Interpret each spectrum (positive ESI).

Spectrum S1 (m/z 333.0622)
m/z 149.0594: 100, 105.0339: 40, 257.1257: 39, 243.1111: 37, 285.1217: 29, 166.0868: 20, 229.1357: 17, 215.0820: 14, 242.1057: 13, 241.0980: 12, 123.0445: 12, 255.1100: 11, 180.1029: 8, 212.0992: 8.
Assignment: Ion formula C12H14N4NaO4S+; adduct and structure open. Another ion of the same compound would help confirm this. Much of the strong signal is not assigned to this ion. Elutes at 3.9 min.

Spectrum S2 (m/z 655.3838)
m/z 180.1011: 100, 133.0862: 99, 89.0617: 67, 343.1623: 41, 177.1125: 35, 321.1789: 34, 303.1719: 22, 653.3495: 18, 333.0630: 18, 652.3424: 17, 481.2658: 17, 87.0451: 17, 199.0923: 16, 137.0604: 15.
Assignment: Fragments with one fitting formula: 137.0604 C8H9O2+, 133.0862 C6H13O3+. Commonly read as 133.0862 (polyethylene glycol unit), though other structures fit. Elutes at 4.0 min.

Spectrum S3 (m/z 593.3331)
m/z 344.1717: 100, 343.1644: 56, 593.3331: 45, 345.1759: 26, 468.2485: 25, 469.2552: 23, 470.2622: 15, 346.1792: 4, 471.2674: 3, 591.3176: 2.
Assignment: C33H45N4O6+; most likely C33H44N4O6 as [M+H]+. No structure assigned. Elutes at 4.1 min.
Possible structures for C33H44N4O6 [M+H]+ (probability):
  CCC1=C(C)C(=O)NC1CC1=NC(=Cc2[nH]c(CC3NC(=O)C(CC)C3C)c(C)c2CCC(=O)O)C(CCC(=O)O)=C1C (in silico) 12%
  CCC=C(C)C(Cc1[nH]c(C=C2N=C(CC3NC(=O)C(C)=C3CC)C(C)=C2CCC(=O)O)c(CCC(=O)O)c1C)NC=O 4%
  something else 84%
Annotated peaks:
  593.3331: precursor
  469.2552: C26H35N3O5+•
  468.2485: C26H34N3O5+
  344.1717: C19H24N2O4+•
  343.1644: C19H23N2O4+

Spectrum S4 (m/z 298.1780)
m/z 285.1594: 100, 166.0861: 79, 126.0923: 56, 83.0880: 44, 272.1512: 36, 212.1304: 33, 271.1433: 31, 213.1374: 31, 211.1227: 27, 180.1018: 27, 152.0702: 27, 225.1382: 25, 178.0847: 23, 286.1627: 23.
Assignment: Fragments with one fitting formula: 126.0923 C7H12NO+. Elutes at 4.1 min.

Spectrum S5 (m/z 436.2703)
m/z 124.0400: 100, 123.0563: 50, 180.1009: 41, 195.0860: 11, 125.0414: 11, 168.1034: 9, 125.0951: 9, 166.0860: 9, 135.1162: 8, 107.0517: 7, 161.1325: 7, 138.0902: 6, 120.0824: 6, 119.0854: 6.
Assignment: Fragments with one fitting formula: 161.1325 C12H17+, 135.1162 C10H15+, 124.0400 C6H6NO2+, 119.0854 C9H11+. Elutes at 4.2 min.

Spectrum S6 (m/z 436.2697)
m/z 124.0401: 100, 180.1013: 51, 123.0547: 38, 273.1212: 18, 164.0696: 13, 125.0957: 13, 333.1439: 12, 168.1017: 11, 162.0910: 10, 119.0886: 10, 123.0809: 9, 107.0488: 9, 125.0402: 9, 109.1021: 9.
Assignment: Fragments with one fitting formula: 124.0401 C6H6NO2+, 123.0809 C8H11O+, 109.1021 C8H13+. Elutes at 4.3 min.

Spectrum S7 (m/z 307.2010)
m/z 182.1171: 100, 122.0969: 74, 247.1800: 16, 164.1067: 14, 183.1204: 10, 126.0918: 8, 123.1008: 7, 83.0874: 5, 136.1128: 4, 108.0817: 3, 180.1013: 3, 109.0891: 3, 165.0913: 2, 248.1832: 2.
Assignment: Best ion formula, uncertain: C17H27N2O3+. Elutes at 4.4 min.
Annotated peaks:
  247.1800: C15H23N2O+ loss of C2H4O2
  182.1171: C10H16NO2+
  164.1067: C10H14NO+
  136.1128: C9H14N+
  126.0918: C7H12NO+
  122.0969: C8H12N+

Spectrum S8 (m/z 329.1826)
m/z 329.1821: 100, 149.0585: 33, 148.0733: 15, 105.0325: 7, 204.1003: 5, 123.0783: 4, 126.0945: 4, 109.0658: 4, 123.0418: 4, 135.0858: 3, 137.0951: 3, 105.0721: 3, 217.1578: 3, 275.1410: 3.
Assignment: Best ion formula, uncertain: C17H26N2NaO3+. A better scan would help confirm this. Elutes at 4.4 min.

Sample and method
Sample origin: Homo sapiens
MS platform: maXis
Preparation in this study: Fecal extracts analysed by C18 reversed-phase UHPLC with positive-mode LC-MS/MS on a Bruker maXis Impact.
Sample: time: post supplementation; method: C18 RP-UHPLC, positive mode, Bruker maXis Impact; material: feces; treatment: ketone supplementation with ketogenic diet
Study: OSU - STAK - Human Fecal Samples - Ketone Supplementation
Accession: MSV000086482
